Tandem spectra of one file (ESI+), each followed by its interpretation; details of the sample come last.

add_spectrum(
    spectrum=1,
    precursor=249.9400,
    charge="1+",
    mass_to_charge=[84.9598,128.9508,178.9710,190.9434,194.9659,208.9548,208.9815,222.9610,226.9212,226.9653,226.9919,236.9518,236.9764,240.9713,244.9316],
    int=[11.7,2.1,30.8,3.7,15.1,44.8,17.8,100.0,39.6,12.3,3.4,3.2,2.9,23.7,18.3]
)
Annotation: Likely inorganic or metal-containing ion. RT = 0.7 min

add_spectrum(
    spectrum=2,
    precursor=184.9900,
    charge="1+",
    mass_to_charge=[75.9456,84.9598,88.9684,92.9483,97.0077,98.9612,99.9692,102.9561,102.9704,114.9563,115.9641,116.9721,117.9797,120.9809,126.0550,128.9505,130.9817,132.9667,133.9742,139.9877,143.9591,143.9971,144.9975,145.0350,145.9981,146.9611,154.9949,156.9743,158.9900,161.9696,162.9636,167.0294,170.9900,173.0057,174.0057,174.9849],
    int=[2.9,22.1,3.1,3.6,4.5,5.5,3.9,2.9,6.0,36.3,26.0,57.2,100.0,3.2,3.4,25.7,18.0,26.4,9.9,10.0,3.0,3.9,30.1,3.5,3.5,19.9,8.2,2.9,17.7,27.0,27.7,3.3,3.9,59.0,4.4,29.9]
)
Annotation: Likely inorganic or metal-containing ion. RT = 0.8 min

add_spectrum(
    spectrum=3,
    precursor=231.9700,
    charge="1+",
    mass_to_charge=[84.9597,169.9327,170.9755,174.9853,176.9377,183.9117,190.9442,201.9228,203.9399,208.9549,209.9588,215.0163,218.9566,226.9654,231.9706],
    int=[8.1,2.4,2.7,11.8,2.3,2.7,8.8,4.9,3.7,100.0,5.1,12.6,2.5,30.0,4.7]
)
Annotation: Likely inorganic or metal-containing ion. RT = 0.8 min

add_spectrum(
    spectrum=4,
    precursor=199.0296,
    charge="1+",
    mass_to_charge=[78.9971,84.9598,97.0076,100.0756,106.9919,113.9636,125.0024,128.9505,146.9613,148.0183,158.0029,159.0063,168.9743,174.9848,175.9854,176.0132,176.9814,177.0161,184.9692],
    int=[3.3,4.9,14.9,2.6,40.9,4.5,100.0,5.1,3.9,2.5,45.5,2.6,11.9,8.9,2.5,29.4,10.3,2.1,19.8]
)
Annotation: Probably not a sample metabolite as such: calcium adduct ion, CaC8H7N4+. A better scan would help confirm this. RT = 0.7 min

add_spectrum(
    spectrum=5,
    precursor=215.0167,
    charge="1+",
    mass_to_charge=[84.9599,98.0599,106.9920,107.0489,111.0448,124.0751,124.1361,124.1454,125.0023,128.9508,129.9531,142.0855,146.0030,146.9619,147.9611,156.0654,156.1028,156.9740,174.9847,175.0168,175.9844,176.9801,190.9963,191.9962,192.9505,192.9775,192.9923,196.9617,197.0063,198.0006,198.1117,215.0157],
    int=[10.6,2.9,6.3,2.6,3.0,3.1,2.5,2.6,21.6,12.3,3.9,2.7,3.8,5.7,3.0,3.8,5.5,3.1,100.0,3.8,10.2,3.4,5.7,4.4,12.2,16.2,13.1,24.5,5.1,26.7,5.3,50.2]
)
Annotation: Likely inorganic or metal-containing ion. RT = 0.9 min

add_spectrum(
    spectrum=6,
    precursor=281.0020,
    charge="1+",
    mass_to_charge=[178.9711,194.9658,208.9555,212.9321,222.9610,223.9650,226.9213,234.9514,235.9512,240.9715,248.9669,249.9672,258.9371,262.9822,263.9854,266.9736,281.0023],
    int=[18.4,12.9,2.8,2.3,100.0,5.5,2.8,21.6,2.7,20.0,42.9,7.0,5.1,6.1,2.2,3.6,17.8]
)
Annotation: Likely inorganic or metal-containing ion. RT = 0.8 min

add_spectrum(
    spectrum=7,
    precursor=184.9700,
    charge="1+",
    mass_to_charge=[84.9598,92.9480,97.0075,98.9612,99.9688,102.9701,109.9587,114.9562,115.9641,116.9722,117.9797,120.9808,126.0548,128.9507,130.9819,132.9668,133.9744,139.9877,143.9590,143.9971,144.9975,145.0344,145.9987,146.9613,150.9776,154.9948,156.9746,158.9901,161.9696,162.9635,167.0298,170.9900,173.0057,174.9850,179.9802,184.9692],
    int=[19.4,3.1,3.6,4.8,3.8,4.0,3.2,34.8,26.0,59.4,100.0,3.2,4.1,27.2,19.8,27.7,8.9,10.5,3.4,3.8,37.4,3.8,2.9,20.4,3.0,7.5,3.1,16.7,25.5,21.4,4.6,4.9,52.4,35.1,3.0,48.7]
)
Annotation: Likely inorganic or metal-containing ion. RT = 0.8 min

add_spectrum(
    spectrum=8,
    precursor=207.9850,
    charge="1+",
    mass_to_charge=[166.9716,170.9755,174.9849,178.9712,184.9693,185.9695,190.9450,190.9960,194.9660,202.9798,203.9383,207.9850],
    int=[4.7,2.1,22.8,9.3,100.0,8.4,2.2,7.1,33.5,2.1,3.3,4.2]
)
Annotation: Likely inorganic or metal-containing ion. RT = 0.8 min

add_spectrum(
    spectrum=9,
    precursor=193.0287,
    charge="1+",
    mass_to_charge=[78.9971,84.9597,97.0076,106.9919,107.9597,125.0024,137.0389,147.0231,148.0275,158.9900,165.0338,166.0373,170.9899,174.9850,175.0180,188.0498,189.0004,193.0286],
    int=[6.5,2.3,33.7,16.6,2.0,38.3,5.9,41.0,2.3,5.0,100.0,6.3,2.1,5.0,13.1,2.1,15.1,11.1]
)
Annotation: Neutral losses: H2O to 175.0180, CO to 165.0338, CH2O2 to 147.0231. No formula scored well. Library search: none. RT = 0.7 min

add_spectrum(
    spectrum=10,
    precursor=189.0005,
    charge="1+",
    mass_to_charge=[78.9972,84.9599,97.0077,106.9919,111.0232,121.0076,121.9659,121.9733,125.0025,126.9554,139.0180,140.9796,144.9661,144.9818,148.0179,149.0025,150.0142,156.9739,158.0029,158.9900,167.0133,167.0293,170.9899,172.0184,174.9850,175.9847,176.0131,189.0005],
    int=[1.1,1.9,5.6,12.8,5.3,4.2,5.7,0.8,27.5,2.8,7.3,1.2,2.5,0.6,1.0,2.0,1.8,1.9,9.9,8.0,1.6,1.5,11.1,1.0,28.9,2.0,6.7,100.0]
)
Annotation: Neutral losses: H2O to 170.9899, CH2O to 158.9900. No formula scored well. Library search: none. RT = 0.9 min

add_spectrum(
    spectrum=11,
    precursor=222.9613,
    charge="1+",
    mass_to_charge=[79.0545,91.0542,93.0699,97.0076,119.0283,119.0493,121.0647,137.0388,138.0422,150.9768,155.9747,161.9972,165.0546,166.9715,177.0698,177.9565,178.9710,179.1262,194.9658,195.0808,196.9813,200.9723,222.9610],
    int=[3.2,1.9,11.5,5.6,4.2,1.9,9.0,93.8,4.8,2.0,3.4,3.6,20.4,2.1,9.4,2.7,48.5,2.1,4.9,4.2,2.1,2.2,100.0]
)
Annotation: Likely inorganic or metal-containing ion. A better scan would help confirm this. RT = 0.9 min

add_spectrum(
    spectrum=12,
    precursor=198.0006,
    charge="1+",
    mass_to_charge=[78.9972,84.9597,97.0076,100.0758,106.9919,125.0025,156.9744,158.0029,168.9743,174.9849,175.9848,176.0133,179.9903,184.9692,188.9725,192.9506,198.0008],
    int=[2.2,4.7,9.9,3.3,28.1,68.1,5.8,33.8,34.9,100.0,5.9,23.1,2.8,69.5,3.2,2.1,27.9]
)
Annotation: Likely metal adduct ion. RT = 0.7 min

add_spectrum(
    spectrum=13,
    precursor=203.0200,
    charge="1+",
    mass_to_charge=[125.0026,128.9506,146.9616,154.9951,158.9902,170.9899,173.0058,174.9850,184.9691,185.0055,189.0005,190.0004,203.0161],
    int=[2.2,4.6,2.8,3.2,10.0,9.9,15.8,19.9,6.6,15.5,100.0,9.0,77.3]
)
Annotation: Probably not a sample metabolite as such: calcium adduct ion, CaC10H11S+. RT = 0.8 min

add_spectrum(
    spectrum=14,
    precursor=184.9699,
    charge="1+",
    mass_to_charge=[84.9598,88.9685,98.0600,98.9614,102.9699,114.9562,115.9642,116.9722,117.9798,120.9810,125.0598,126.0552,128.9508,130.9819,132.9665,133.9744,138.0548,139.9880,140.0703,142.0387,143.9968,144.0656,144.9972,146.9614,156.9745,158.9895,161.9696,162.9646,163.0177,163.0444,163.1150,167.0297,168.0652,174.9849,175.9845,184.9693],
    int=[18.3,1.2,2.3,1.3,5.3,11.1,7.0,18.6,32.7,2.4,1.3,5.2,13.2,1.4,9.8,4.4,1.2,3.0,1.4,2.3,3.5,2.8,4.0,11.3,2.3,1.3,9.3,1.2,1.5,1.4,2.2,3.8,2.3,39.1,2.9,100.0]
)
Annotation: Likely inorganic or metal-containing ion. RT = 0.9 min

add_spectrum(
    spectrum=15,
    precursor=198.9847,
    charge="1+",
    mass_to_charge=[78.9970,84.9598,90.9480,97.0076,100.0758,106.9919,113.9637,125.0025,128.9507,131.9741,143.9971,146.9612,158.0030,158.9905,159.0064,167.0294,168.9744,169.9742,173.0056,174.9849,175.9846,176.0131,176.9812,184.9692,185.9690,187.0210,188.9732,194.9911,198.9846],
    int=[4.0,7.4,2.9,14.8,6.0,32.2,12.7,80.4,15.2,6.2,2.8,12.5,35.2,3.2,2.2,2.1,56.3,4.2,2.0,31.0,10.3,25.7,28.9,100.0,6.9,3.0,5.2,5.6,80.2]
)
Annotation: Likely inorganic or metal-containing ion. RT = 0.8 min

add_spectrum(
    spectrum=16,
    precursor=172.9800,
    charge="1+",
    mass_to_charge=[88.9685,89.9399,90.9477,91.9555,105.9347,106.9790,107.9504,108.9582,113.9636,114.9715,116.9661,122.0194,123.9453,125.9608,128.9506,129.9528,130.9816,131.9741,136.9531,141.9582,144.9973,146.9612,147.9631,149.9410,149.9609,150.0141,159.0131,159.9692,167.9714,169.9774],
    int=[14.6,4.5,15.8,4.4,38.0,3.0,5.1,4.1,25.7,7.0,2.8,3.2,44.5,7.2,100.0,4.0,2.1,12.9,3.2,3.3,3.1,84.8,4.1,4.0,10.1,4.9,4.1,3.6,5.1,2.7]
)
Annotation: Likely inorganic or metal-containing ion. RT = 0.8 min

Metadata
Source given for the study: environmental samples
Instrument: Q Exactive
Preparation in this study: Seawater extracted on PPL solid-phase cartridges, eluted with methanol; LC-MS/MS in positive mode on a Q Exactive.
Extract: PPL solid-phase extraction
Material: seawater dissolved organic matter
Method: positive mode
Data set: Marine DOM Hawaii K-Bay Survey
Repository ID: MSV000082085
